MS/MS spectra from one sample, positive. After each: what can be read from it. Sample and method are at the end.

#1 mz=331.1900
strong (>30%): 267.175 [C19H23O+ (loss of CH2O2 + H2O)] 331.190 [C20H27O4+ precursor]
medium (5-30%): 168.095 169.099 211.113 [C15H15O+] 249.160 268.176 285.185 [C19H25O2+ (loss of CH2O2)] 313.179 [C20H25O3+ (loss of H2O)] 315.186
Annotation: Ion C20H27O4+, likely [M+H]+ of C20H26O4; structure open. Retention 4.0 min.

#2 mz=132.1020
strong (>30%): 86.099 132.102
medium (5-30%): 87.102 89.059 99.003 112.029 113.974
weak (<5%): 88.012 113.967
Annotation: Composition C6H14NO2+; not identified further. This scan alone may not settle the call. Retention 3.9 min.

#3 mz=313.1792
strong (>30%): 267.173 [C19H23O+ (loss of CH2O2)] 313.179 [C20H25O3+ precursor]
medium (5-30%): 209.131 211.111 [C15H15O+] 212.115 225.125 268.177
weak (<5%): 168.092 173.095 [C12H13O+] 223.146
Annotation: Composition C20H25O3+; not identified further. This scan alone may not settle the call. Retention 3.9 min.

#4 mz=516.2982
strong (>30%): 126.023 [C2H8NO3S+] 130.050 [C5H8NO3+] 462.264 480.277 [C26H42NO5S+ (loss of 2 H2O)]
medium (5-30%): 159.114 319.237 337.249 355.261 463.267 498.296
Annotation: Composition C26H46NO7S+; not identified further. Likely class: Steroids and steroid derivatives. Retention 3.9 min.
Ranked candidates for C26H45NO7S [M+H]+: taurohyocholic acid, CC(CCC(=O)NCCS(=O)(=O)O)C1CCC2C3C(O)C(O)C4CC(O)CCC4(C)C3CCC12C 0.14; CC(CCC(=O)NCCS(=O)(=O)O)C1CCC2C3(O)CCC4CC(O)CCC4(C)C3CC(O)C12C 0.09; other 0.77

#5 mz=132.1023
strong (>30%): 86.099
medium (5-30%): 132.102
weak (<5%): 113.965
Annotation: Ion formula probably C6H14NO2+. This scan alone may not settle the call. Retention 3.9 min.

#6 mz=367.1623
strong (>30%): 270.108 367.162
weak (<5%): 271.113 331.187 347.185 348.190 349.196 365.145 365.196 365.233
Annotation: Ion formula probably C19H24N2NaO4+. This scan alone may not settle the call. Retention 3.8 min.

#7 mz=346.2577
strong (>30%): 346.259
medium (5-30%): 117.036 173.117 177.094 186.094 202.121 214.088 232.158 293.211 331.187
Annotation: Ion formula probably C18H36NO5+. The call may need more than this one scan. Retention 4.0 min.

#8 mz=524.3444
strong (>30%): 169.133 [C9H17N2O+] 197.127 [C8H15N5O+•] 409.281 [C21H37N4O4+] 524.342 [C26H46N5O6+ precursor]
medium (5-30%): 144.103 180.100 213.155 310.214 312.194 [C17H28O5+•] 522.375
Annotation: Ion formula probably C26H46N5O6+. This scan alone may not settle the call. Retention 3.8 min.
Ranked candidates for C26H45N5O6 [M+H]+: CC(C)CC(NC(=O)C(N)C(C)C)C(=O)N1CCCC1C(=O)NC(C(=O)N1CCCC1C(=O)O)C(C)C 0.15; other 0.85

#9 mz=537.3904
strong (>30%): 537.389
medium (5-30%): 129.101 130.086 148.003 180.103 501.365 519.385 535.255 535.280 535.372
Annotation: Ion formula probably C30H53N2O6+. This scan alone may not settle the call. Retention 3.8 min.

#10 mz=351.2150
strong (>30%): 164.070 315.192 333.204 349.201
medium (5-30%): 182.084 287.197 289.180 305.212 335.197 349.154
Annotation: Composition C20H31O5+; not identified further. Retention 3.8 min.

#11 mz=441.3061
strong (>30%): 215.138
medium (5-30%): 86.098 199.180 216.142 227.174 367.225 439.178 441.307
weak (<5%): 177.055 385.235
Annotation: Composition C22H41N4O5+; not identified further. This scan alone may not settle the call. Retention 3.8 min.

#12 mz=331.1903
strong (>30%): 211.111 [C15H15O+] 267.174 [C19H23O+ (loss of CH2O2 + H2O)] 268.174 285.186 [C19H25O2+ (loss of CH2O2)] 331.190 [C20H27O4+ precursor]
medium (5-30%): 169.103 181.099 191.146 212.113 315.161
Annotation: Composition C20H27O4+; not identified further. This scan alone may not settle the call. Retention 4.0 min.

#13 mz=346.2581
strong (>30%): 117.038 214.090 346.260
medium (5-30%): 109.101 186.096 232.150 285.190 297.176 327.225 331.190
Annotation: By mass alone: 109.101 C8H13+. Retention 4.0 min.

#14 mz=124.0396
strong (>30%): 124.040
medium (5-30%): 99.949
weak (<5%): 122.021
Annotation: Ion formula probably C6H6NO2+. This scan alone may not settle the call. Retention 3.8 min.

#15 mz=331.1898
strong (>30%): 211.111 [C15H15O+] 267.174 [C19H23O+ (loss of CH2O2 + H2O)] 285.185 [C19H25O2+ (loss of CH2O2)] 331.190 [C20H27O4+ precursor]
medium (5-30%): 169.104 212.116 254.165 268.178 313.180 [C20H25O3+ (loss of H2O)] 315.157
Annotation: Composition C20H27O4+; not identified further. This scan alone may not settle the call. Retention 3.9 min.

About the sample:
Organism or sample type: Mus musculus
Mass spectrometer: maXis
Preparation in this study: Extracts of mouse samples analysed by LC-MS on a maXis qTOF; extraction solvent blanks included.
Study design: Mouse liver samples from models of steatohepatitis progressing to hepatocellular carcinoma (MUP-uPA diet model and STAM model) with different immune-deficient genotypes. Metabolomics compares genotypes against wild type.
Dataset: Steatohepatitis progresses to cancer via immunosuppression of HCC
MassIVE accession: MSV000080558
